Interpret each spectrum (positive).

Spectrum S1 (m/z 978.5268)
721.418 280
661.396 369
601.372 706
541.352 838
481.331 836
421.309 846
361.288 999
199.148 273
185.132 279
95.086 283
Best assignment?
Fragments with one fitting formula: 95.086 C7H11+. tR 7.3 min.

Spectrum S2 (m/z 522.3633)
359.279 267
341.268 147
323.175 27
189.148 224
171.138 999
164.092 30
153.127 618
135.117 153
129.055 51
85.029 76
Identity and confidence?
Fragments with one fitting formula: 171.138 C10H19O2+, 153.127 C10H17O+, 135.117 C10H15+, 129.055 C6H9O3+, 85.029 C4H5O2+. tR 7.3 min.

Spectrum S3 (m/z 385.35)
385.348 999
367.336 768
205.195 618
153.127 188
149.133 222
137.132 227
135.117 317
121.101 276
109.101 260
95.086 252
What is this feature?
Fragments with one fitting formula: 153.127 C10H17O+, 149.133 C11H17+, 137.132 C10H17+, 135.117 C10H15+, 121.101 C9H13+, 109.101 C8H13+, 95.086 C7H11+. tR 7.3 min.

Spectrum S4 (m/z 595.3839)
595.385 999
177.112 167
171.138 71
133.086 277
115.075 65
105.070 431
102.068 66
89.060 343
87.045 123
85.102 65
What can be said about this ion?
Fragments with one fitting formula: 171.138 C10H19O2+, 133.086 C6H13O3+, 115.075 C6H11O2+, 105.070 C8H9+, 89.060 C4H9O2+, 87.045 C4H7O2+, 85.102 C6H13+. tR 7.3 min.

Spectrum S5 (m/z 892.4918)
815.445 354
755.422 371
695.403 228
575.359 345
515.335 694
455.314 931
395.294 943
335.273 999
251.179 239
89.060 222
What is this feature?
Fragments with one fitting formula: 89.060 C4H9O2+. tR 7.4 min.

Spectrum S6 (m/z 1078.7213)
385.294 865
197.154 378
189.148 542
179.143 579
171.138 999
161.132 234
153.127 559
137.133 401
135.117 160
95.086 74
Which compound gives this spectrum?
Fragments with one fitting formula: 171.138 C10H19O2+, 161.132 C12H17+, 153.127 C10H17O+, 137.133 C10H17+, 135.117 C10H15+, 95.086 C7H11+. tR 7.4 min.

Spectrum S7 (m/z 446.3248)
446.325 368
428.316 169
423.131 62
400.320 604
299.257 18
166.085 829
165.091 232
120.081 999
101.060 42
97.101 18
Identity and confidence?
Fragments with one fitting formula: 120.081 C8H10N+. tR 7.4 min.

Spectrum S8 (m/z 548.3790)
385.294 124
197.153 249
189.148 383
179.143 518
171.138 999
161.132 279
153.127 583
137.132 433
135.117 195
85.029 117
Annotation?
Fragments with one fitting formula: 171.138 C10H19O2+, 161.132 C12H17+, 153.127 C10H17O+, 137.132 C10H17+, 135.117 C10H15+, 85.029 C4H5O2+. tR 7.4 min.

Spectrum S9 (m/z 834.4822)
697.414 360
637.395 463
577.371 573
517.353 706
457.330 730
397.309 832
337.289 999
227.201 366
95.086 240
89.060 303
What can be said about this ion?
Fragments with one fitting formula: 95.086 C7H11+, 89.060 C4H9O2+. tR 7.4 min.

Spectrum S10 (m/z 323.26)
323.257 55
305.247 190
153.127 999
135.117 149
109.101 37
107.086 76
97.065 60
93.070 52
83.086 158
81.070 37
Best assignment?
Fragments with one fitting formula: 153.127 C10H17O+, 135.117 C10H15+, 107.086 C8H11+, 97.065 C6H9O+, 93.070 C7H9+, 83.086 C6H11+. tR 7.5 min.

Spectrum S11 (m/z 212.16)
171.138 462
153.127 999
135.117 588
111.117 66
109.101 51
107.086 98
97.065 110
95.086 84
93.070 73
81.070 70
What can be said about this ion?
Unknown. tR 7.5 min.

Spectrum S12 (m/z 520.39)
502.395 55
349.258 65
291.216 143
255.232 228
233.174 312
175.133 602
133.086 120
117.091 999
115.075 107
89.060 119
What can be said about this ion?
Fragments with one fitting formula: 133.086 C6H13O3+, 117.091 C6H13O2+, 115.075 C6H11O2+, 89.060 C4H9O2+. tR 7.5 min.

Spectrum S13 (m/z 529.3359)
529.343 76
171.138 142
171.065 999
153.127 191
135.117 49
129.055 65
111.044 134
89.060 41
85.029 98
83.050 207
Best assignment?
Fragments with one fitting formula: 153.127 C10H17O+, 129.055 C6H9O3+, 111.044 C6H7O2+, 85.029 C4H5O2+, 83.050 C5H7O+. tR 7.5 min.

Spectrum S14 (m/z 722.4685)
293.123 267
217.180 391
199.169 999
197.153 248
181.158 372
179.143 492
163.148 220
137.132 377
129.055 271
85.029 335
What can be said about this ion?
Fragments with one fitting formula: 163.148 C12H19+, 137.132 C10H17+, 129.055 C6H9O3+, 85.029 C4H5O2+. tR 7.6 min.

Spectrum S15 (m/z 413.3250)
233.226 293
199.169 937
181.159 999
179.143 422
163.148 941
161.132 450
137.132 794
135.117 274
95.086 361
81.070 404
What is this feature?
Fragments with one fitting formula: 163.148 C12H19+, 161.132 C12H17+, 137.132 C10H17+, 135.117 C10H15+, 95.086 C7H11+, 81.070 C6H9+. tR 7.6 min.

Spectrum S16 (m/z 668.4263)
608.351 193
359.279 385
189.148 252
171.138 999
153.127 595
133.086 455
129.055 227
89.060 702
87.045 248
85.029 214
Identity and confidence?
Fragments with one fitting formula: 171.138 C10H19O2+, 153.127 C10H17O+, 133.086 C6H13O3+, 129.055 C6H9O3+, 89.060 C4H9O2+, 87.045 C4H7O2+, 85.029 C4H5O2+. tR 7.6 min.

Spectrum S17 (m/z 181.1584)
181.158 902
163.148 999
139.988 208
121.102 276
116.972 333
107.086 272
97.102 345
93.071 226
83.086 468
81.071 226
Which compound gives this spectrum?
Fragments with one fitting formula: 163.148 C12H19+, 121.102 C9H13+, 83.086 C6H11+. tR 7.6 min.

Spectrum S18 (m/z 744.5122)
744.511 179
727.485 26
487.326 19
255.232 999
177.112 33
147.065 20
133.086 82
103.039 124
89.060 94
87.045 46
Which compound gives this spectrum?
Fragments with one fitting formula: 133.086 C6H13O3+, 103.039 C4H7O3+, 89.060 C4H9O2+. tR 7.6 min.

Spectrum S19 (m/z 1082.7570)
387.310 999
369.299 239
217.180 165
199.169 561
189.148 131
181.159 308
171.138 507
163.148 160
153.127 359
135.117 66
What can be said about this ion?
Fragments with one fitting formula: 171.138 C10H19O2+, 163.148 C12H19+, 153.127 C10H17O+, 135.117 C10H15+. tR 7.7 min.

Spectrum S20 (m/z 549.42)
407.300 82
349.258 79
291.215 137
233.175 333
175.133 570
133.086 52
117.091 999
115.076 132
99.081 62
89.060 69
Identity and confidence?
Fragments with one fitting formula: 133.086 C6H13O3+, 117.091 C6H13O2+, 115.076 C6H11O2+, 99.081 C6H11O+, 89.060 C4H9O2+. tR 7.7 min.

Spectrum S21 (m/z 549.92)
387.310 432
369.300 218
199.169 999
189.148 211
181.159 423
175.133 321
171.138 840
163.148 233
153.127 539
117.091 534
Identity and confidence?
Fragments with one fitting formula: 171.138 C10H19O2+, 163.148 C12H19+, 153.127 C10H17O+, 117.091 C6H13O2+. tR 7.7 min.

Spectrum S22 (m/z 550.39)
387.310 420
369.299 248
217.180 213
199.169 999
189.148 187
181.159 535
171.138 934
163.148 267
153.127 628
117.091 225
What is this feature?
Fragments with one fitting formula: 171.138 C10H19O2+, 163.148 C12H19+, 153.127 C10H17O+, 117.091 C6H13O2+. tR 7.7 min.

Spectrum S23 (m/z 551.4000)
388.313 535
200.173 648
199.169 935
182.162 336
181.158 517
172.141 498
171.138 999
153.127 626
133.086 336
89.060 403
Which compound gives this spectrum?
Fragments with one fitting formula: 171.138 C10H19O2+, 153.127 C10H17O+, 133.086 C6H13O3+, 89.060 C4H9O2+. tR 7.7 min.

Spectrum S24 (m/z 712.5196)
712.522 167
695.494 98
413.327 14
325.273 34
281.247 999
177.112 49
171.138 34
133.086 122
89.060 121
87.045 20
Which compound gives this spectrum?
Fragments with one fitting formula: 133.086 C6H13O3+, 89.060 C4H9O2+. tR 7.8 min.

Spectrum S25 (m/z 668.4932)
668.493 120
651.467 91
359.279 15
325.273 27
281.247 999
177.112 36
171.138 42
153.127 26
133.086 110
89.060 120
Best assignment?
Fragments with one fitting formula: 133.086 C6H13O3+, 89.060 C4H9O2+. tR 7.8 min.

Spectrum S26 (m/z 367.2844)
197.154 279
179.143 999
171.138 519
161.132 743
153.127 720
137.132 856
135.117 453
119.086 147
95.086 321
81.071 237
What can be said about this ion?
Fragments with one fitting formula: 171.138 C10H19O2+, 161.132 C12H17+, 153.127 C10H17O+, 137.132 C10H17+, 135.117 C10H15+, 95.086 C7H11+. tR 7.8 min.

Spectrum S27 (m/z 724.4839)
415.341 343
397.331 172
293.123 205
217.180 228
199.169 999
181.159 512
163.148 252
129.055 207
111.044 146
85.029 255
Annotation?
Fragments with one fitting formula: 163.148 C12H19+, 129.055 C6H9O3+, 111.044 C6H7O2+, 85.029 C4H5O2+. tR 7.8 min.

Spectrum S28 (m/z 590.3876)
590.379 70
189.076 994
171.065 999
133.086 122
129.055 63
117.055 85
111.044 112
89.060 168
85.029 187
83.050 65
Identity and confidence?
Fragments with one fitting formula: 133.086 C6H13O3+, 129.055 C6H9O3+, 117.055 C5H9O3+, 111.044 C6H7O2+, 89.060 C4H9O2+, 85.029 C4H5O2+, 83.050 C5H7O+. tR 7.8 min.

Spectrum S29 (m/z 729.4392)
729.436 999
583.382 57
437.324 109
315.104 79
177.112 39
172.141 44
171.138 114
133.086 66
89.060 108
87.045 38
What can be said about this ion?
Fragments with one fitting formula: 171.138 C10H19O2+, 133.086 C6H13O3+, 89.060 C4H9O2+, 87.045 C4H7O2+. tR 7.8 min.

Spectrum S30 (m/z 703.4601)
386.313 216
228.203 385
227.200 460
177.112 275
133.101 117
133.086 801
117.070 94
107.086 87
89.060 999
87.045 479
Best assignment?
Fragments with one fitting formula: 133.101 C10H13+, 133.086 C6H13O3+, 117.070 C9H9+, 107.086 C8H11+, 89.060 C4H9O2+, 87.045 C4H7O2+. tR 7.8 min.

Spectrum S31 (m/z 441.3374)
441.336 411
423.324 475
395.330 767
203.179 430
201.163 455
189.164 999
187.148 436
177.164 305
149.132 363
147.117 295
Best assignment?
Fragments with one fitting formula: 149.132 C11H17+, 147.117 C11H15+. tR 7.9 min.

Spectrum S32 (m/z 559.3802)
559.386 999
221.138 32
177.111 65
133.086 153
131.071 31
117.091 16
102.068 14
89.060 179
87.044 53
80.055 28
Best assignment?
Fragments with one fitting formula: 133.086 C6H13O3+, 131.071 C6H11O3+, 117.091 C6H13O2+, 89.060 C4H9O2+, 87.044 C4H7O2+. tR 7.9 min.

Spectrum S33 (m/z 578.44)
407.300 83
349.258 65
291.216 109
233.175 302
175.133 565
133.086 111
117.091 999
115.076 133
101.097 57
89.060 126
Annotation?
Fragments with one fitting formula: 133.086 C6H13O3+, 117.091 C6H13O2+, 115.076 C6H11O2+, 101.097 C6H13O+, 89.060 C4H9O2+. tR 7.9 min.

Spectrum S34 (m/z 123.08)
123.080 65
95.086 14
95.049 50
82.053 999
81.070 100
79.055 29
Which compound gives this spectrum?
Fragments with one fitting formula: 81.070 C6H9+. tR 7.9 min.

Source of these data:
Sample origin: Homo sapiens
MS platform: Q Exactive
This injection: method: Q Exactive; material: feces
Study: AMG SeedGrant
Repository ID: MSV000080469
